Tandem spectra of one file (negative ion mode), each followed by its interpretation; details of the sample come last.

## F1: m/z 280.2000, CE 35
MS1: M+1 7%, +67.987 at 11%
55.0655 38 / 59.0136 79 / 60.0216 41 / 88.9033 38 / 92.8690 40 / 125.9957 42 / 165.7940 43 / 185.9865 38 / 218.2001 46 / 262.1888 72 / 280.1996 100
Composition C17H27O3-; not identified further. The selected precursor is its M+1 isotope peak. Retention 10.1 min.

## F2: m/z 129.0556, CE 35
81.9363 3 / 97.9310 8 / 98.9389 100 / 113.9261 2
Best ion formula, uncertain: C6H9O3-. The call may need more than this one scan. Much of the strong signal is not assigned to this ion. The spectrum may be mixed. Retention 10.2 min.

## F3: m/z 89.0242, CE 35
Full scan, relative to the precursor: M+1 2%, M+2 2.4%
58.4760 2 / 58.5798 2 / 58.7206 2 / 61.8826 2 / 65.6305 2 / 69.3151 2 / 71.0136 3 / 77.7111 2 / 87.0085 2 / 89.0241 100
Ion C3H5O3-, likely [M-H]- of C3H6O3; structure open. Retention 10.2 min.

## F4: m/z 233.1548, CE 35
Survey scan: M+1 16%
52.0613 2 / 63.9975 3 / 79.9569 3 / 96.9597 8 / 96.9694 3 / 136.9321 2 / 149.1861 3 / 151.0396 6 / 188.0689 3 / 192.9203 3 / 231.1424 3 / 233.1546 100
Best ion formula, uncertain: C15H21O2-. This scan alone may not settle the call. Retention 10.2 min.

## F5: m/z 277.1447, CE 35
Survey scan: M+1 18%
75.0770 18 / 79.9572 37 / 121.0293 47 = C7H5O2- / 127.1123 81 = C8H15O- / 134.0370 100 = C8H6O2-• / 205.1593 44 = C14H21O- / 233.1551 34 = C15H21O2- / 277.1443 54 = C16H21O4- precursor
Ion C16H21O4-, likely [M-H]- of C16H22O4; structure open. (p = 0.96). Retention 10.2 min.
Structure candidates for C16H22O4 [M-H]-, most likely first: MEHP, CCCCC(CC)COC(=O)c1ccccc1C(=O)O 0.30; Octyl hydrogen phthalate, CCCCCCCCOC(=O)c1ccccc1C(=O)O 0.11; not listed 0.59

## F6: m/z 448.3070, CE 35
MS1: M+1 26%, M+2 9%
74.0245 100 = C2H4NO2- / 78.9588 6 / 99.9255 25 / 100.9333 29 / 144.9231 6 / 281.2488 15 = C18H33O2- / 312.1715 5 / 315.7342 5 / 337.9348 4 / 356.0052 4 / 386.3058 5 = C25H40NO2- / 403.1595 5 / 439.4560 4 / 448.3067 100 = C26H42NO5- precursor
[M-H]- of C26H43NO5; a weak lead is Glycoursodeoxycholic acid, CC(CCC(=O)NCC(=O)O)C1CCC2C3C(O)CC4CC(O)CCC4(C)C3CCC12C or something close to it. Likely class: Steroids and steroid derivatives. (p = 0.65). Retention 10.2 min.
Structure candidates for C26H43NO5 [M-H]-, most likely first: glycodeoxycholic acid, CC(CCC(=O)NCC(=O)O)C1CCC2C3CCC4CC(O)CCC4(C)C3CC(O)C12C 0.30; Glycohyodeoxycholic acid, CC(CCC(=O)NCC(=O)O)C1CCC2C3CC(O)C4CC(O)CCC4(C)C3CCC12C 0.20; Glycoursodeoxycholic acid, CC(CCC(=O)NCC(=O)O)C1CCC2C3C(O)CC4CC(O)CCC4(C)C3CCC12C 0.15; CC(CCC(=O)O)C1CCC2C3C(O)CC4CC(OC(=O)CN)CCC4(C)C3CCC12C 0.05; not listed 0.30

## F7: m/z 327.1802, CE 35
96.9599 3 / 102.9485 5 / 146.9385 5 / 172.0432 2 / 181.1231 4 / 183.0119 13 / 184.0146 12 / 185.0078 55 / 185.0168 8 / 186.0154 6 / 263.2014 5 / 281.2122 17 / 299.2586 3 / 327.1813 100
Best ion formula, uncertain: C18H29O3S-. The selected precursor is its M+2 isotope peak. The spectrum may be mixed. Retention 10.2 min.

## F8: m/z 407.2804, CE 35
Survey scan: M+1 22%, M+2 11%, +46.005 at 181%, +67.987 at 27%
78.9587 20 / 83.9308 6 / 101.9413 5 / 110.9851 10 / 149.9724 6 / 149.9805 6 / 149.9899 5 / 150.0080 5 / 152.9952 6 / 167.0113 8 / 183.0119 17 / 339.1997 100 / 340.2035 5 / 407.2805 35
Best ion formula, uncertain: C24H39O5-. Much of the strong signal is not assigned to this ion. Retention 10.2 min.

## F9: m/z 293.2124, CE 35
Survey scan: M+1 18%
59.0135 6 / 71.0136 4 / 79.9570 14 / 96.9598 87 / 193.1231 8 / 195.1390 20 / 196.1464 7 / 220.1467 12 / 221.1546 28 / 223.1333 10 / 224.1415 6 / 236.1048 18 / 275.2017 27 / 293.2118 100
Ion C18H29O3-, likely [M-H]- of C18H30O3; structure open. Retention 10.2 min.

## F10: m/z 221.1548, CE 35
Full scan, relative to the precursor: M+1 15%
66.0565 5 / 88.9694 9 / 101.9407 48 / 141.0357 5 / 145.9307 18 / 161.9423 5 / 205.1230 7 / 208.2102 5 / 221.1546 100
Best ion formula, uncertain: C14H21O2-. Retention 10.2 min.

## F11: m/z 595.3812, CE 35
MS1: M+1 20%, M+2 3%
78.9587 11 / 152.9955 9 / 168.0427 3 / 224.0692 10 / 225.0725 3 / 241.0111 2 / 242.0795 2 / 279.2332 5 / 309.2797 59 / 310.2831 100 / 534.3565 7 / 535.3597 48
Composition C29H57NO9P-; not identified further. The selected precursor is its M+1 isotope peak. Retention 10.2 min.

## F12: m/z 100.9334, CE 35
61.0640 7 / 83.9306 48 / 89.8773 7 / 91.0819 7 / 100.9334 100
Reads as inorganic or metal-containing ion. (p = 0.65). Retention 10.3 min.

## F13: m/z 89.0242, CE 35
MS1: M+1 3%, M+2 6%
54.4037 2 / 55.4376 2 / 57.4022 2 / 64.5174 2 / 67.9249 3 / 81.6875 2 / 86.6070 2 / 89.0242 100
Composition C3H5O3-; not identified further. This scan alone may not settle the call. Retention 10.3 min.

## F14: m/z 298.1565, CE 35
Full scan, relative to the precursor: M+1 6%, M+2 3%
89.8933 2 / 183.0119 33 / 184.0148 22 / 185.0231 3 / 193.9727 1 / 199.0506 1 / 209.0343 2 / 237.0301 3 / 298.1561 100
Ion C16H25O3S-, likely [M-H]- of C16H26O3S; structure open. Likely class: Benzene and substituted derivatives. The selected precursor is its M+1 isotope peak. (p = 0.93). Retention 10.3 min.

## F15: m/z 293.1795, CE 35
59.0135 10 = C2H3O2- / 79.9571 21 / 80.9648 4 = HO3S- / 96.9598 100 = HO4S- / 193.1232 17 = C12H17O2- / 195.1389 10 = C12H19O2- / 196.1471 8 / 220.1466 18 / 221.1544 32 = C14H21O2- / 224.1413 5 / 231.2118 4 / 236.1052 22 / 275.2015 24 / 293.1793 94 = C14H29O4S- precursor
Ion C14H29O4S-, likely [M-H]- of C14H30O4S; structure open. Likely class: Organic sulfuric acids and derivatives. (p = 0.94) The spectrum may be mixed. Retention 10.3 min.
Structure candidates for C14H30O4S [M-H]-, most likely first: Myristyl sulfate, CCCCCCCCCCCCCCOS(=O)(=O)O 0.30; sodium-tetradecyl-sulfate, CCCCC(CC)CCC(CC(C)C)OS(=O)(=O)O 0.11; not listed 0.59

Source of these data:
Organism: Homo sapiens
Mass spectrometer: Thermo Fusion Tribrid Orbitrap
Preparation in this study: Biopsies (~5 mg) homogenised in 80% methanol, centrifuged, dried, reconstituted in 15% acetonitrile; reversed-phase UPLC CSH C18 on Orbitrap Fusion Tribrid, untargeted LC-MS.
Run details: clinical group: ulcerative colitis; material: colon biopsy; treatment: before FMT-AID; chromatography: Reversed phase; ACQUITY UPLC CSH C18 (100 x 1 mm, 1.7 um); sample source: Biopsy
Study: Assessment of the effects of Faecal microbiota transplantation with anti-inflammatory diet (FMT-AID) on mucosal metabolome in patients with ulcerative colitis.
